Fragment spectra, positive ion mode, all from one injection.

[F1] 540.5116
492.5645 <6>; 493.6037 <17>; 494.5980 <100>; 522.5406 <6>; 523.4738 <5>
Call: Reads as inorganic or metal-containing ion. (p = 0.65). Retention time: 70.4 min.

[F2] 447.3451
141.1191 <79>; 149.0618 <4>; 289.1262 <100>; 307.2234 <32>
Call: Best ion formula, uncertain: C28H47O4+. Much of the strong signal is not assigned to this ion. Retention time: 53.5 min.

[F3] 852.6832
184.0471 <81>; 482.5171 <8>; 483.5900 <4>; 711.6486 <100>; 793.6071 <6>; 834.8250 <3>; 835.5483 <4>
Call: Best ion formula, uncertain: C50H95NO7P+. A better scan would help confirm this. Retention time: 63.4 min.

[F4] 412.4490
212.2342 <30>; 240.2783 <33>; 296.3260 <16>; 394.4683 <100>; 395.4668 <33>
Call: Best ion formula, uncertain: C27H58NO+. A better scan would help confirm this. Retention time: 53.5 min.

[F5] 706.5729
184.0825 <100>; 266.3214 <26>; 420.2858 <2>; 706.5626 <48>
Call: Best ion formula, uncertain: C39H81NO7P+. A better scan would help confirm this. Retention time: 56.1 min.

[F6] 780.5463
95.0851 <3>; 146.9816 <100> C2H5NaO4P+; 184.0731 <25>; 237.2212 <2>; 265.2523 <3>; 439.2209 <4>; 467.2528 <3>; 575.5021 <50> C37H67O4+; 597.4837 <76>; 721.4759 <14> C39H71NaO8P+ (C3H9N lost); 780.5487 <4> C42H80NNaO8P+ (precursor)
Call: C42H80NNaO8P+; most likely C42H80NO8P as [M+Na]+. No structure assigned. Class: Glycerophospholipids. (p = 0.82). Retention time: 53.3 min.

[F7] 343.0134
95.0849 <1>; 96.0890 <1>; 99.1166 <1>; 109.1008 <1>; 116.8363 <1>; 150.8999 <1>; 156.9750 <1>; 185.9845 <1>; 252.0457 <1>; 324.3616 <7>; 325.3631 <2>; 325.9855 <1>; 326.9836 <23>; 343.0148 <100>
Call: Reads as inorganic or metal-containing ion. (p = 0.80). Retention time: 51.8 min.

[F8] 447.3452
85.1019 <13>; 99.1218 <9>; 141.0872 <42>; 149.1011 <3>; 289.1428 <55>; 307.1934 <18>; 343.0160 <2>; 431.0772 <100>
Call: C28H47O4+; most likely C28H46O4 as [M+H]+. No structure assigned. Much of the strong signal is not assigned to this ion. Retention time: 51.3 min.

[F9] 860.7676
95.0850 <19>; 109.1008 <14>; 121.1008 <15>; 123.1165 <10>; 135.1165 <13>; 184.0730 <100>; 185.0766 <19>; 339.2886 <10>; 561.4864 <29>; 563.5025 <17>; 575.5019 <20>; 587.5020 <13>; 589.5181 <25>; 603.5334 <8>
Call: Low-mass fragments fit 135.1165 C10H15+, 123.1165 C9H15+, 121.1008 C9H13+, 109.1008 C8H13+, 95.0850 C7H11+. Retention time: 71.3 min.

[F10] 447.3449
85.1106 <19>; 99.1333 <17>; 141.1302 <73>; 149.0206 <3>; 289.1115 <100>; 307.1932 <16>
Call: C28H47O4+; most likely C28H46O4 as [M+H]+. No structure assigned. Much of the strong signal is not assigned to this ion. Retention time: 46.0 min.

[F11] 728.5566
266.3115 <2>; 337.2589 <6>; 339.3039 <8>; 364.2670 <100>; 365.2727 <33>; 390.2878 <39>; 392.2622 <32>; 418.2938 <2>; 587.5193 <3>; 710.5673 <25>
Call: Best ion formula, uncertain: C41H79NO7P+. Retention time: 59.3 min.

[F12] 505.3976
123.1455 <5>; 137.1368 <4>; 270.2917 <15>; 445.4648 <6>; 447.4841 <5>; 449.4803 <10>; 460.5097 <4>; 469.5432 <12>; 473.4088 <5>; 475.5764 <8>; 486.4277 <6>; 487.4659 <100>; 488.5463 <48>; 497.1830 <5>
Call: Best ion formula, uncertain: C30H53N2O4+. A better scan would help confirm this. Retention time: 51.0 min.

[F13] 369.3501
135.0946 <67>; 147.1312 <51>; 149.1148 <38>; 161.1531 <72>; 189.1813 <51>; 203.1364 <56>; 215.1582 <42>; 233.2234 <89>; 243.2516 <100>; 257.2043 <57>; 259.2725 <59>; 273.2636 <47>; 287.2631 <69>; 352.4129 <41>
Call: Ion formula C27H45+; adduct and structure open. A better scan would help confirm this. Much of the strong signal is not assigned to this ion. Retention time: 68.0 min.

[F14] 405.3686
293.2440 <100> C17H34NaO2+; 294.2419 <7>; 387.4283 <10>
Call: Best ion formula, uncertain: C25H50NaO2+. (p = 0.54). Retention time: 49.6 min.
Ranked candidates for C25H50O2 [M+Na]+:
- Pentacosanoic acid, CCCCCCCCCCCCCCCCCCCCCCCCC(=O)O, p=0.37
- something else, p=0.63

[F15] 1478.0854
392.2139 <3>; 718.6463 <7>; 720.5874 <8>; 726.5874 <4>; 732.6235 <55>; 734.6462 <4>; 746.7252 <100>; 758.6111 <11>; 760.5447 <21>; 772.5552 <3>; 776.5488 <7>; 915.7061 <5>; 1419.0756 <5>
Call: Best ion formula, uncertain: C82H156N2NaO14P2+. This ion alone may not settle the call. Much of the strong signal is not assigned to this ion. Retention time: 58.4 min.

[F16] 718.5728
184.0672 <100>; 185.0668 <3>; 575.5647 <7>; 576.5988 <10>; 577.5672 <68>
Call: Best ion formula, uncertain: C40H81NO7P+. Much of the strong signal is not assigned to this ion. Retention time: 54.5 min.

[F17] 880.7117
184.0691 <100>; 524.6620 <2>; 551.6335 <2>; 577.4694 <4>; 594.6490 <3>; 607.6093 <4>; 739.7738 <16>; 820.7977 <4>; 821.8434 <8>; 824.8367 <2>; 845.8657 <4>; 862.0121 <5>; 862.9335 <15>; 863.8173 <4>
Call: Best ion formula, uncertain: C52H99NO7P+. Retention time: 67.7 min.

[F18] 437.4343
95.0851 <45> C7H11+; 97.1007 <67> C7H13+; 109.1009 <100> C8H13+; 111.1165 <79> C8H15+; 123.1166 <73> C9H15+; 125.1322 <31> C9H17+; 127.1115 <18> C8H15O+; 137.1323 <50> C10H17+; 138.1275 <16>; 149.1322 <17> C11H17+; 151.1478 <67> C11H19+; 165.1635 <24> C12H21+; 191.1792 <21> C14H23+; 381.2908 <14>
Call: C29H57O2+; most likely C29H56O2 as [M+H]+. No structure assigned. (p = 0.86). Retention time: 39.9 min.

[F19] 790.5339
91.0538 <5> C7H7+; 93.0695 <5> C7H9+; 95.0851 <11> C7H11+; 97.1007 <5> C7H13+; 109.1009 <7> C8H13+; 121.1010 <7> C9H13+; 131.0854 <5> C10H11+; 135.1167 <6> C10H15+; 184.0732 <100> C5H15NO4P+; 265.2522 <11> C18H33O+; 309.2785 <5> C20H37O2+; 339.2888 <8> C21H39O3+; 605.5495 <46> C39H73O4+; 649.5182 <60> C43H69O4+
Call: Best ion formula, uncertain: C45H77NO8P+. Class: Glycerophospholipids. A better scan would help confirm this. (p = 0.88). Retention time: 54.0 min.

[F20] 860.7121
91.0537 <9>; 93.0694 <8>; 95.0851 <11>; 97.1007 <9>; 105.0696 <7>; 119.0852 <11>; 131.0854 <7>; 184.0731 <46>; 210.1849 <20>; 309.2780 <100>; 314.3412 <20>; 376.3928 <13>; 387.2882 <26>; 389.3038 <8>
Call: Low-mass fragments fit 131.0854 C10H11+, 119.0852 C9H11+, 105.0696 C8H9+, 97.1007 C7H13+, 95.0851 C7H11+, 93.0694 C7H9+, 91.0537 C7H7+. Retention time: 64.1 min.

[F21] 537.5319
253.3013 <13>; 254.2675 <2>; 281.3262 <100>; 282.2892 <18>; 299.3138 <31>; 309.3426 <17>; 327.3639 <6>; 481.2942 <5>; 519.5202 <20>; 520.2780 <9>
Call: Ion formula C34H69N2O2+; adduct and structure open. A better scan would help confirm this. Much of the strong signal is not assigned to this ion. Retention time: 58.5 min.

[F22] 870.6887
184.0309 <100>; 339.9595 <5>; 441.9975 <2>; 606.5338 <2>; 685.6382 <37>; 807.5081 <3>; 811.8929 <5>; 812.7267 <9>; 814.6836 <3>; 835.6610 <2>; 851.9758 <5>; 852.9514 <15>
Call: Best ion formula, uncertain: C50H97NO8P+. A better scan would help confirm this. (p = 0.67). Retention time: 65.7 min.

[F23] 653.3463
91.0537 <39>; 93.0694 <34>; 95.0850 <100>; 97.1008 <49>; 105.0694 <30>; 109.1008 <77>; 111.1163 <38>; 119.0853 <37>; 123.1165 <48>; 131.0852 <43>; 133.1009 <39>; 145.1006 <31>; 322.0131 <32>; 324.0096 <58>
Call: Low-mass fragments fit 145.1006 C11H13+, 133.1009 C10H13+, 131.0852 C10H11+, 123.1165 C9H15+, 119.0853 C9H11+, 111.1163 C8H15+, 109.1008 C8H13+, 105.0694 C8H9+, 97.1008 C7H13+, 95.0850 C7H11+, 93.0694 C7H9+, 91.0537 C7H7+. Often a marker: 91.0537 (benzyl or tropylium); isomers are possible. Retention time: 52.8 min.

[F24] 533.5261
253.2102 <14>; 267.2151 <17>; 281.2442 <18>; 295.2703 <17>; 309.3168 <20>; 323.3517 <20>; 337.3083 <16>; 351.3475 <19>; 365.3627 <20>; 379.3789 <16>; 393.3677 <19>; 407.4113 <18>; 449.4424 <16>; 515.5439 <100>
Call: Ion formula C36H69O2+; adduct and structure open. A better scan would help confirm this. Much of the strong signal is not assigned to this ion. Retention time: 62.4 min.

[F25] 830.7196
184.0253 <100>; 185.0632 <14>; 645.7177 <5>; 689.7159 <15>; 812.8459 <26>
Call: Best ion formula, uncertain: C52H96NO6+. Retention time: 65.5 min.

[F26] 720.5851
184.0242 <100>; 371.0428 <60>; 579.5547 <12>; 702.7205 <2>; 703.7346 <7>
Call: Tentative formulas, best first: C40H83NO7P+ (79% of fragment height). Retention time: 60.7 min.

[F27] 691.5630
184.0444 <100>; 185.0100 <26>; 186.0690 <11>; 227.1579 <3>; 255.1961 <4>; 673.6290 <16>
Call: Best ion formula, uncertain: C38H78N2O6P+. What was isolated is the M+2 isotope of that ion. Retention time: 49.1 min.

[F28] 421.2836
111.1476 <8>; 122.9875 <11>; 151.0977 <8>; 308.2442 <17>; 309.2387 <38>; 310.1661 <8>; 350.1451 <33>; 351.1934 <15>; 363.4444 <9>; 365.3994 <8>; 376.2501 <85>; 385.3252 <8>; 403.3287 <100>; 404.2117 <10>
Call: Ion formula C27H37N2O2+; adduct and structure open. A better scan would help confirm this. Retention time: 42.2 min.

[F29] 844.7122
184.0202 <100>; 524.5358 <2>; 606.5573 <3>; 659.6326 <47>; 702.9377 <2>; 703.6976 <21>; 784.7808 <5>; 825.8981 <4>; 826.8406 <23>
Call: Best ion formula, uncertain: C49H99NO7P+. Much of the strong signal is not assigned to this ion. Retention time: 68.1 min.

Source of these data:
Sample origin: Homo sapiens
Mass spectrometer: LTQ Orbitrap Velos
Study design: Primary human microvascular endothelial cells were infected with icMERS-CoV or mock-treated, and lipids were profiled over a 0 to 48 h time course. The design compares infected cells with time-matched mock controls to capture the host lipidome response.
Treatment: icMERS-CoV infection
Material: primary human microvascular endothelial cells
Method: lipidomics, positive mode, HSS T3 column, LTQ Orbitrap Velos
Time: 0 h
Extract: MPLEx chloroform phase (lipids)
Dataset: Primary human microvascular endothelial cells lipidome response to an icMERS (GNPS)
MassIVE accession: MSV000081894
